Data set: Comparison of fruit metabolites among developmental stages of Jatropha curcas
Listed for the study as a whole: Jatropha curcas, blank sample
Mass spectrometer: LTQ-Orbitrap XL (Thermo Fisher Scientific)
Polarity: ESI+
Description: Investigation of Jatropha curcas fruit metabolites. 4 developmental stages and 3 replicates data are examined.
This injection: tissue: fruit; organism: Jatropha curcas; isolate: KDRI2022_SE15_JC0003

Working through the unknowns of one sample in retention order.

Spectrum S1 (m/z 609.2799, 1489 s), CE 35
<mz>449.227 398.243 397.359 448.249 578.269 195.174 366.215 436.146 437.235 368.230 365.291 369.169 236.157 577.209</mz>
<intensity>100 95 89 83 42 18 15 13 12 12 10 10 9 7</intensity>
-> [M+H]+ of C33H40N2O9; best candidate, uncertain: Reserpine, COC(=O)C1C2CC3c4[nH]c5cc(OC)ccc5c4CCN3CC2CC(OC(=O)c2cc(OC)c(OC)c(OC)c2)C1OC. A better scan would help confirm this. Estimated probability 0.52.
Possible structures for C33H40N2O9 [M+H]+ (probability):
- Reserpine, COC(=O)C1C2CC3c4[nH]c5cc(OC)ccc5c4CCN3CC2CC(OC(=O)c2cc(OC)c(OC)c(OC)c2)C1OC: 0.52
- Methoserpidine, COC(=O)C1C2CC3c4[nH]c5ccc(OC)cc5c4CCN3CC2CC(OC(=O)c2cc(OC)c(OC)c(OC)c2)C1OC: 0.08
- not listed: 0.40

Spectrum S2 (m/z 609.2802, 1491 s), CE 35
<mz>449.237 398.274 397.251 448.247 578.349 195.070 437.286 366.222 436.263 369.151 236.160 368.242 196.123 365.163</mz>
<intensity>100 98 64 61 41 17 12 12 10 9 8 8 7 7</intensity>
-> [M+H]+ of C33H40N2O9; best candidate, uncertain: Reserpine, COC(=O)C1C2CC3c4[nH]c5cc(OC)ccc5c4CCN3CC2CC(OC(=O)c2cc(OC)c(OC)c(OC)c2)C1OC. A better scan would help confirm this. Estimated probability 0.52.
Possible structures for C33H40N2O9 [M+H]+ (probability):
- Reserpine, COC(=O)C1C2CC3c4[nH]c5cc(OC)ccc5c4CCN3CC2CC(OC(=O)c2cc(OC)c(OC)c(OC)c2)C1OC: 0.52
- Methoserpidine, COC(=O)C1C2CC3c4[nH]c5ccc(OC)cc5c4CCN3CC2CC(OC(=O)c2cc(OC)c(OC)c(OC)c2)C1OC: 0.08
- not listed: 0.40

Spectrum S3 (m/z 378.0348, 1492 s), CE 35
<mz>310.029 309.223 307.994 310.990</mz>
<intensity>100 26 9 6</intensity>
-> Likely inorganic or metal-containing ion. A better scan would help confirm this. Estimated probability 0.78.

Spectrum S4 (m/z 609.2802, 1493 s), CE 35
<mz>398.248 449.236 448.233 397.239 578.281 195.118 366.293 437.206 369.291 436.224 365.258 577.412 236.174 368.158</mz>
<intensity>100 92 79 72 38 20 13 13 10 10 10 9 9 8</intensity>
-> [M+H]+ of C33H40N2O9; best candidate, uncertain: Reserpine, COC(=O)C1C2CC3c4[nH]c5cc(OC)ccc5c4CCN3CC2CC(OC(=O)c2cc(OC)c(OC)c(OC)c2)C1OC. A better scan would help confirm this. Estimated probability 0.52.
Possible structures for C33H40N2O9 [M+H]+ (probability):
- Reserpine, COC(=O)C1C2CC3c4[nH]c5cc(OC)ccc5c4CCN3CC2CC(OC(=O)c2cc(OC)c(OC)c(OC)c2)C1OC: 0.52
- Methoserpidine, COC(=O)C1C2CC3c4[nH]c5ccc(OC)cc5c4CCN3CC2CC(OC(=O)c2cc(OC)c(OC)c(OC)c2)C1OC: 0.08
- not listed: 0.40

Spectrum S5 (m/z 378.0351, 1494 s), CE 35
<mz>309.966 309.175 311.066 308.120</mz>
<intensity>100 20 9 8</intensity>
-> Likely inorganic or metal-containing ion. A better scan would help confirm this. Estimated probability 0.78.

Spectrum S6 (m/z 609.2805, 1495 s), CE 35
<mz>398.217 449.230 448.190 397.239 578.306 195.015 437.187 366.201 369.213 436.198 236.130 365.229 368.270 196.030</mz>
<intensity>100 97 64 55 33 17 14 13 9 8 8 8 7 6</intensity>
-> [M+H]+ of C33H40N2O9; best candidate, uncertain: Reserpine, COC(=O)C1C2CC3c4[nH]c5cc(OC)ccc5c4CCN3CC2CC(OC(=O)c2cc(OC)c(OC)c(OC)c2)C1OC. A better scan would help confirm this. Estimated probability 0.52.
Possible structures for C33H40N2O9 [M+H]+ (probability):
- Reserpine, COC(=O)C1C2CC3c4[nH]c5cc(OC)ccc5c4CCN3CC2CC(OC(=O)c2cc(OC)c(OC)c(OC)c2)C1OC: 0.52
- Methoserpidine, COC(=O)C1C2CC3c4[nH]c5ccc(OC)cc5c4CCN3CC2CC(OC(=O)c2cc(OC)c(OC)c(OC)c2)C1OC: 0.08
- not listed: 0.40

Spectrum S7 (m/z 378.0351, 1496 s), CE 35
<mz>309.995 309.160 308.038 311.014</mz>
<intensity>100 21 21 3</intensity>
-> Likely inorganic or metal-containing ion. A better scan would help confirm this. Estimated probability 0.78.

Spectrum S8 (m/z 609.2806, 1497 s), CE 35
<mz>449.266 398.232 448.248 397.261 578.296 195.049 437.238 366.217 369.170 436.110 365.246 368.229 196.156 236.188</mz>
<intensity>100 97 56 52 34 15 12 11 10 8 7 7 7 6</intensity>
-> Best ion formula, uncertain: C33H41N2O9+. A better scan would help confirm this. Estimated probability 0.88.

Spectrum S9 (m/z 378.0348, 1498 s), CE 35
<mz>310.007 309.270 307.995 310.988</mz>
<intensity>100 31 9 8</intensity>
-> Likely inorganic or metal-containing ion. A better scan would help confirm this. Estimated probability 0.78.

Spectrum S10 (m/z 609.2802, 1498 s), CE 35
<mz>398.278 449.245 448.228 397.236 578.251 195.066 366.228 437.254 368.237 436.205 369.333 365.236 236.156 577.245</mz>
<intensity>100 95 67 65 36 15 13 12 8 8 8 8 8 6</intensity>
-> Best ion formula, uncertain: C33H41N2O9+. A better scan would help confirm this. Estimated probability 0.88.

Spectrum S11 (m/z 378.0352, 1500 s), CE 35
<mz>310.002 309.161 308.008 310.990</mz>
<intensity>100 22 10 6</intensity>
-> Likely inorganic or metal-containing ion. A better scan would help confirm this. Estimated probability 0.78.

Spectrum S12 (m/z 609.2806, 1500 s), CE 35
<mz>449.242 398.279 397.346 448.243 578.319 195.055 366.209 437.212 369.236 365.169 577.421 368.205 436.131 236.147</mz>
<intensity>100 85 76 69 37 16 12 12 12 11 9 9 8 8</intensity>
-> Best ion formula, uncertain: C33H41N2O9+. A better scan would help confirm this.

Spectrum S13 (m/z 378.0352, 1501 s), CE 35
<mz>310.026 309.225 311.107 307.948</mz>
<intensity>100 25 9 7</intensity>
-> Likely inorganic or metal-containing ion. A better scan would help confirm this. Estimated probability 0.78.

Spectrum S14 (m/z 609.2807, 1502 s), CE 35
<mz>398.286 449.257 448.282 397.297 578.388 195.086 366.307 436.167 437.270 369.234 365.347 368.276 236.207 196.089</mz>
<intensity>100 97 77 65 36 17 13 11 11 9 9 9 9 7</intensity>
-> [M+H]+ of C33H40N2O9; best candidate, uncertain: Reserpine, COC(=O)C1C2CC3c4[nH]c5cc(OC)ccc5c4CCN3CC2CC(OC(=O)c2cc(OC)c(OC)c(OC)c2)C1OC. A better scan would help confirm this. Estimated probability 0.52.
Possible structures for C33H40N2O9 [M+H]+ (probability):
- Reserpine, COC(=O)C1C2CC3c4[nH]c5cc(OC)ccc5c4CCN3CC2CC(OC(=O)c2cc(OC)c(OC)c(OC)c2)C1OC: 0.52
- Methoserpidine, COC(=O)C1C2CC3c4[nH]c5ccc(OC)cc5c4CCN3CC2CC(OC(=O)c2cc(OC)c(OC)c(OC)c2)C1OC: 0.08
- not listed: 0.40

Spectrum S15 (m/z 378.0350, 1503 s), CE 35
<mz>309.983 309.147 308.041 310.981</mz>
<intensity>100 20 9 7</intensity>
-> Likely inorganic or metal-containing ion. Estimated probability 0.65.

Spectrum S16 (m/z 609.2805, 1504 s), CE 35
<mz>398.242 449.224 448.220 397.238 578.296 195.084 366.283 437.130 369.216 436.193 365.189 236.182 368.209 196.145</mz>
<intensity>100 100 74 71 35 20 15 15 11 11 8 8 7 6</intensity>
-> [M+H]+ of C33H40N2O9; best candidate, uncertain: Reserpine, COC(=O)C1C2CC3c4[nH]c5cc(OC)ccc5c4CCN3CC2CC(OC(=O)c2cc(OC)c(OC)c(OC)c2)C1OC. A better scan would help confirm this. Estimated probability 0.58.
Possible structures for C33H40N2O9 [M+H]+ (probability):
- Reserpine, COC(=O)C1C2CC3c4[nH]c5cc(OC)ccc5c4CCN3CC2CC(OC(=O)c2cc(OC)c(OC)c(OC)c2)C1OC: 0.58
- Methoserpidine, COC(=O)C1C2CC3c4[nH]c5ccc(OC)cc5c4CCN3CC2CC(OC(=O)c2cc(OC)c(OC)c(OC)c2)C1OC: 0.10
- not listed: 0.32

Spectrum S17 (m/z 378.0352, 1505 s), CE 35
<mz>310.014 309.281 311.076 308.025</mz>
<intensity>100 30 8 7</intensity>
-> Likely inorganic or metal-containing ion. A better scan would help confirm this. Estimated probability 0.78.

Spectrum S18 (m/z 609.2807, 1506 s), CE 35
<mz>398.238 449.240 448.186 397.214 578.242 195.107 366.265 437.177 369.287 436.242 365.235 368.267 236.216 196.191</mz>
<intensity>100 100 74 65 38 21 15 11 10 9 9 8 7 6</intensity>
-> Precursor loses CH5N to 578.242. Best ion formula, uncertain: C33H41N2O9+. A better scan would help confirm this. Estimated probability 0.88.

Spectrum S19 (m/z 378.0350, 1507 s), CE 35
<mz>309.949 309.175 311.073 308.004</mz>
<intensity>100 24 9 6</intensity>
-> Likely inorganic or metal-containing ion. A better scan would help confirm this. Estimated probability 0.78.

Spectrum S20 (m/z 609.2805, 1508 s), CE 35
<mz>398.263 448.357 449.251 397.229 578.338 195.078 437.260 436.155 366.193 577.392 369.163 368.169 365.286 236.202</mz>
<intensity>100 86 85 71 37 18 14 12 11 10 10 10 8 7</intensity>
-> Best ion formula, uncertain: C33H41N2O9+. A better scan would help confirm this.

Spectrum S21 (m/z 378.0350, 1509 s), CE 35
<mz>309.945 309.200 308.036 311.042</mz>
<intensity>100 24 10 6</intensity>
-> Likely inorganic or metal-containing ion. A better scan would help confirm this. Estimated probability 0.78.

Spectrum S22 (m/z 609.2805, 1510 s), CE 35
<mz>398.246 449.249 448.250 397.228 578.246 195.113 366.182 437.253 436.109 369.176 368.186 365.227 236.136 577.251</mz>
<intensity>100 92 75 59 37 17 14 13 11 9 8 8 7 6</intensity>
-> [M+H]+ of C33H40N2O9; best candidate, uncertain: Reserpine, COC(=O)C1C2CC3c4[nH]c5cc(OC)ccc5c4CCN3CC2CC(OC(=O)c2cc(OC)c(OC)c(OC)c2)C1OC. A better scan would help confirm this. Estimated probability 0.52.
Possible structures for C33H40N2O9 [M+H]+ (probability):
- Reserpine, COC(=O)C1C2CC3c4[nH]c5cc(OC)ccc5c4CCN3CC2CC(OC(=O)c2cc(OC)c(OC)c(OC)c2)C1OC: 0.52
- Methoserpidine, COC(=O)C1C2CC3c4[nH]c5ccc(OC)cc5c4CCN3CC2CC(OC(=O)c2cc(OC)c(OC)c(OC)c2)C1OC: 0.08
- not listed: 0.40

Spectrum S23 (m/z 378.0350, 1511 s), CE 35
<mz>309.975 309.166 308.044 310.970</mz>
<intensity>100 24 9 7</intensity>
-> Likely inorganic or metal-containing ion. A better scan would help confirm this. Estimated probability 0.78.

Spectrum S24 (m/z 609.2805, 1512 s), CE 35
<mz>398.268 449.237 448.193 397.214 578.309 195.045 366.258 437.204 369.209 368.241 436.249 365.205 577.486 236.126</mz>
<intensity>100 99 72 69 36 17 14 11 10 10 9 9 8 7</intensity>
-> [M+H]+ of C33H40N2O9; best candidate, uncertain: Reserpine, COC(=O)C1C2CC3c4[nH]c5cc(OC)ccc5c4CCN3CC2CC(OC(=O)c2cc(OC)c(OC)c(OC)c2)C1OC. Estimated probability 0.62.
Possible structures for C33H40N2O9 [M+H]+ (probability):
- Reserpine, COC(=O)C1C2CC3c4[nH]c5cc(OC)ccc5c4CCN3CC2CC(OC(=O)c2cc(OC)c(OC)c(OC)c2)C1OC: 0.62
- Methoserpidine, COC(=O)C1C2CC3c4[nH]c5ccc(OC)cc5c4CCN3CC2CC(OC(=O)c2cc(OC)c(OC)c(OC)c2)C1OC: 0.13
- not listed: 0.25

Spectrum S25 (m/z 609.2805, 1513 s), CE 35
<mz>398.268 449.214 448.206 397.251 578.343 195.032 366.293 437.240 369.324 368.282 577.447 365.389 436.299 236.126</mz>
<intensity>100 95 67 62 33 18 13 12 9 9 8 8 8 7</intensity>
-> [M+H]+ of C33H40N2O9; best candidate, uncertain: Reserpine, COC(=O)C1C2CC3c4[nH]c5cc(OC)ccc5c4CCN3CC2CC(OC(=O)c2cc(OC)c(OC)c(OC)c2)C1OC. A better scan would help confirm this. Estimated probability 0.58.
Possible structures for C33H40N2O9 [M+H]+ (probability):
- Reserpine, COC(=O)C1C2CC3c4[nH]c5cc(OC)ccc5c4CCN3CC2CC(OC(=O)c2cc(OC)c(OC)c(OC)c2)C1OC: 0.58
- Methoserpidine, COC(=O)C1C2CC3c4[nH]c5ccc(OC)cc5c4CCN3CC2CC(OC(=O)c2cc(OC)c(OC)c(OC)c2)C1OC: 0.10
- not listed: 0.32

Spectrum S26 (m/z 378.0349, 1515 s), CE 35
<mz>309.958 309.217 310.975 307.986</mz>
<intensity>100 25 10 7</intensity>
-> Likely inorganic or metal-containing ion. Estimated probability 0.65.

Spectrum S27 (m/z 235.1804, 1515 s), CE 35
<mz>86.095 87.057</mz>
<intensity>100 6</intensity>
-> Best ion formula, uncertain: C14H23N2O+. Estimated probability 0.49.

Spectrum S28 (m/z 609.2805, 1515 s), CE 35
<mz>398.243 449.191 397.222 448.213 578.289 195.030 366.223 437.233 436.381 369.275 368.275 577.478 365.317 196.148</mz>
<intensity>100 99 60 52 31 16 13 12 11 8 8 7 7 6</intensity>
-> [M+H]+ of C33H40N2O9; best candidate, uncertain: Reserpine, COC(=O)C1C2CC3c4[nH]c5cc(OC)ccc5c4CCN3CC2CC(OC(=O)c2cc(OC)c(OC)c(OC)c2)C1OC. A better scan would help confirm this. Estimated probability 0.58.
Possible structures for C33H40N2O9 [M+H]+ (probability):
- Reserpine, COC(=O)C1C2CC3c4[nH]c5cc(OC)ccc5c4CCN3CC2CC(OC(=O)c2cc(OC)c(OC)c(OC)c2)C1OC: 0.58
- Methoserpidine, COC(=O)C1C2CC3c4[nH]c5ccc(OC)cc5c4CCN3CC2CC(OC(=O)c2cc(OC)c(OC)c(OC)c2)C1OC: 0.10
- not listed: 0.32

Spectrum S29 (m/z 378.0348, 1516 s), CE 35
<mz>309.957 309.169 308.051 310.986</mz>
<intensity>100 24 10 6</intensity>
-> Likely inorganic or metal-containing ion. A better scan would help confirm this. Estimated probability 0.78.
